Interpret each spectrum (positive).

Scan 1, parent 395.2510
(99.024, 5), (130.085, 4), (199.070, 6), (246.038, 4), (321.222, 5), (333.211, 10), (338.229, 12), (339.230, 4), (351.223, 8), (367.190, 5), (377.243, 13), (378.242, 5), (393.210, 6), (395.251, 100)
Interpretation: Ion formula probably C19H36N2NaO5+. Another ion of the same compound would help confirm this. (p = 0.80). RT = 6.1 min.
Peaks:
130.085 C6H12NO2+
333.211 C17H30N2NaO3+ (loss of C2H6O2)
351.223 C17H32N2NaO4+ (loss of C2H4O)
377.243 C19H34N2NaO4+ (loss of H2O)
395.251 precursor

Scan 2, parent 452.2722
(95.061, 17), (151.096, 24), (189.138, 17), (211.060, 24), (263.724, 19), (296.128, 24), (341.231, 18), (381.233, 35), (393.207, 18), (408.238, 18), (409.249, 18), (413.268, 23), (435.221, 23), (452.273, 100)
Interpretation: C21H39N3NaO6+; most likely C21H39N3O6 as [M+Na]+. No structure assigned. This scan alone may not settle the call. (p = 0.79). RT = 5.7 min.
Peaks:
95.061 C5H7N2+
151.096 C6H15O4+
381.233 C18H34N2NaO5+ (loss of C3H5NO)
408.238 C20H35NNaO6+ (loss of CH4N2)
413.268 C21H37N2O6+ (loss of H2NNa)
452.273 precursor

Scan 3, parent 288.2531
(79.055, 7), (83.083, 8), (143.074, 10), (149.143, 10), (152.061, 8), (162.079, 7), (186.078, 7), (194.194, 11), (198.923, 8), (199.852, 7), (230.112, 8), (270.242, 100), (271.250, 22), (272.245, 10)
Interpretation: Ion formula probably C16H34NO3+. (p = 0.84). RT = 6.0 min.
Peaks:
79.055 C6H7+
270.242 C16H32NO2+ (loss of H2O)

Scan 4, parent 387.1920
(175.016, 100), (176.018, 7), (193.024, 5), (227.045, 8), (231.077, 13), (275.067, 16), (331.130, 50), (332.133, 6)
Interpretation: Ion formula probably C19H32O6P+. (p = 0.66). RT = 5.8 min.
Peaks:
175.016 C6H8O4P+
193.024 C6H10O5P+ (loss of C13H22O)
227.045 C10H12O4P+ (loss of C9H20O2)
231.077 C10H16O4P+ (loss of C9H16O2)
275.067 C11H16O6P+ (loss of C8H16)
331.130 C15H24O6P+ (loss of C4H8)
Ranked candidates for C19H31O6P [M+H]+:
CC(C)(C)c1ccc(OP2(=O)OCC(CO)(CO)CO2)c(C(C)(C)C)c1 (in silico) 0.18
other 0.82

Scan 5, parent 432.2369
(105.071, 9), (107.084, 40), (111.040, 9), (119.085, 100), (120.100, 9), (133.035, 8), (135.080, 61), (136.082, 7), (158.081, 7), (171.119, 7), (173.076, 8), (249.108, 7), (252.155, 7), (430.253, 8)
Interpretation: Ion formula probably C24H34NO6+. This scan alone may not settle the call. (p = 0.89). RT = 6.0 min.
Peaks:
105.071 C8H9+
107.084 C8H11+
119.085 C9H11+
135.080 C9H11O+
158.081 C7H12NO3+

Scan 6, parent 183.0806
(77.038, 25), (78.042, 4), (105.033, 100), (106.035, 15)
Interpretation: [M+H]+ of C13H10O; best candidate, uncertain: Benzophenone, O=C(c1ccccc1)c1ccccc1. This scan alone may not settle the call. (p = 0.57). RT = 5.8 min.
Peaks:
77.038 C6H5+ (loss of C7H6O)
105.033 C7H5O+ (loss of C6H6)
Ranked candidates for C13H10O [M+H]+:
Benzophenone, O=C(c1ccccc1)c1ccccc1 0.57
Carlina oxide, C(#Cc1ccco1)Cc1ccccc1 0.03
other 0.40

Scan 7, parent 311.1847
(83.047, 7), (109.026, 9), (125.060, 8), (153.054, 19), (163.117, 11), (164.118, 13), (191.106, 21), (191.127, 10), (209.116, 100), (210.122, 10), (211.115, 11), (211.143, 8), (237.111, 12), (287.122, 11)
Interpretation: Ion formula probably C17H27O5+. (p = 0.60). RT = 5.6 min.
Peaks:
125.060 C7H9O2+ (loss of C10H18O3)
153.054 C8H9O3+ (loss of C9H18O2)
191.106 C12H15O2+ (loss of C5H12O3)
191.127 C9H19O4+ (loss of C8H8O)
209.116 C12H17O3+ (loss of C5H10O2)
237.111 C13H17O4+ (loss of C4H10O)
Ranked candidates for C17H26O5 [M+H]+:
COCCCOc1cc(CC(C(=O)O)C(C)C)ccc1OC 0.37
other 0.63

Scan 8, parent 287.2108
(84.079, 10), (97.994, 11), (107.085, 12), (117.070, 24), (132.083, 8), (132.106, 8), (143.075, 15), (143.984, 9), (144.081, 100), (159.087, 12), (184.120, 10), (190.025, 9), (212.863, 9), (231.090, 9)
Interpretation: C18H27N2O+; most likely C18H26N2O as [M+H]+. No structure assigned. This scan alone may not settle the call. (p = 0.74). RT = 6.2 min.
Peaks:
84.079 C5H10N+
107.085 C8H11+ (loss of C10H16N2O)
117.070 C9H9+ (loss of C9H18N2O)
132.083 C9H10N+ (loss of C9H17NO)
144.081 C10H10N+ (loss of C8H17NO)
Ranked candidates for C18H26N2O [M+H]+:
tryptamine-C8:0, CCCCCCCC(=O)NCCc1c[nH]c2ccccc12 0.10
other 0.90

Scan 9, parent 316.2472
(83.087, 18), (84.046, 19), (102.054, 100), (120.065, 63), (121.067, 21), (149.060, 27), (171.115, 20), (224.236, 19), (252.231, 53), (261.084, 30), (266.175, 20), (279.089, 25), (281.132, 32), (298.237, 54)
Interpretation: Composition C17H34NO4+; not identified further. RT = 6.3 min

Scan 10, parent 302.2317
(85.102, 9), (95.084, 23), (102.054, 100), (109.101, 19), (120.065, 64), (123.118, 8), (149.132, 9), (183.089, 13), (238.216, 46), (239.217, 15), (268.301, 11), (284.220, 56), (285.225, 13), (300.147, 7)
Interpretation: Tentatively Thr-C12:0, CCCCCCCCCCCC(=O)NC(C(=O)O)C(C)O or a related isomer (C16H31NO4, [M+H]+). Class: Carboxylic acids and derivatives. (p = 0.50). RT = 6.0 min.
Peaks:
85.102 C6H13+
95.084 C7H11+
102.054 C4H8NO2+
109.101 C8H13+ (loss of C8H19NO4)
120.065 C4H10NO3+ (loss of C12H22O)
123.118 C9H15+ (loss of C7H17NO4)
149.132 C11H17+ (loss of C5H15NO4)
238.216 C15H28NO+ (loss of CH2O2 + H2O)
284.220 C16H30NO3+ (loss of H2O)
Ranked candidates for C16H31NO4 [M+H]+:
Thr-C12:0, CCCCCCCCCCCC(=O)NC(C(=O)O)C(C)O 0.50
other 0.50

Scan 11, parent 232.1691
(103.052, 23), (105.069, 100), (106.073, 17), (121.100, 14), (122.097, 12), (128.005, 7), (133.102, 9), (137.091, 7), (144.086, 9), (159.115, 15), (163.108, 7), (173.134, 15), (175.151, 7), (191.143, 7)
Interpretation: Ion formula probably C15H22NO+. (p = 0.63). RT = 5.7 min.
Peaks:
105.069 C8H9+ (loss of C7H13NO)
121.100 C9H13+ (loss of C6H9NO)
122.097 C8H12N+ (loss of C7H10O)
133.102 C10H13+ (loss of C5H9NO)
159.115 C12H15+ (loss of C3H7NO)
173.134 C13H17+ (loss of C2H5NO)
191.143 C13H19O+ (loss of C2H3N)

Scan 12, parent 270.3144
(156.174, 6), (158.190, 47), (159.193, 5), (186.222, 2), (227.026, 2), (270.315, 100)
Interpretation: Composition C18H40N+; not identified further. This scan alone may not settle the call. (p = 0.91). RT = 6.1 min.
Peaks:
156.174 C10H22N+ (loss of C8H18)
158.190 C10H24N+ (loss of C8H16)
186.222 C12H28N+ (loss of C6H12)
270.315 precursor

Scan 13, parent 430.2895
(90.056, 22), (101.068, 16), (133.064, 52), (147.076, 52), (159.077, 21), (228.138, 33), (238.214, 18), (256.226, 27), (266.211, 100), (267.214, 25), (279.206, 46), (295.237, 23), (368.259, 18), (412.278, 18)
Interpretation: C21H40N3O6+; most likely C21H39N3O6 as [M+H]+. No structure assigned. Class: Carboxylic acids and derivatives. This scan alone may not settle the call. (p = 0.84). RT = 5.7 min.
Peaks:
90.056 C3H8NO2+
133.064 C9H9O+
147.076 C5H11N2O3+
159.077 C6H11N2O3+
228.138 C15H18NO+
256.226 C15H30NO2+ (loss of C6H10N2O4)
279.206 C16H27N2O2+ (loss of C5H13NO4)
295.237 C17H31N2O2+ (loss of C4H9NO4)
368.259 C19H34N3O4+ (loss of C2H6O2)
412.278 C21H38N3O5+ (loss of H2O)
Ranked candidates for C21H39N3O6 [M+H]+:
CCCCCCCCCCCC(=O)NC(C(=O)NCC(=O)NC(C)C(=O)O)C(C)O (in silico) 0.13
other 0.87

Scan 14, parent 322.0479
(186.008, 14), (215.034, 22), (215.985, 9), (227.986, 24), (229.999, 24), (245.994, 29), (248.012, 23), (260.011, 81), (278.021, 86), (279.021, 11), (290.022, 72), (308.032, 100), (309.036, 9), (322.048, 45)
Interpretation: Precursor loses CH4O to 290.022. Ranked ion formulas (unconfirmed): C13H12N3O5S+ (94% of fragment height). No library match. RT = 6.0 min

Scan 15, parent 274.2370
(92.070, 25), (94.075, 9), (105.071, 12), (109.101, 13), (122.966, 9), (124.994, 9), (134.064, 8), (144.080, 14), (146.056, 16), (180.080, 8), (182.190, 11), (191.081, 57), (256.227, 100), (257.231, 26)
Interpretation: Ion formula probably C15H32NO3+. (p = 0.60). RT = 5.7 min.
Peaks:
92.070 C3H10NO2+ (loss of C12H22O)
105.071 C8H9+ (loss of C7H23NO3)
109.101 C8H13+ (loss of C7H19NO3)
182.190 C12H24N+ (loss of C3H8O3)
256.227 C15H30NO2+ (loss of H2O)

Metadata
Source given for the study: environmental samples
Instrument: maXis
Preparation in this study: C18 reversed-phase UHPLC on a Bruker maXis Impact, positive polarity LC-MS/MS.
Material: bacterial isolate
Setting: cave
Title: Cave Bacteria Metabolic Profiling
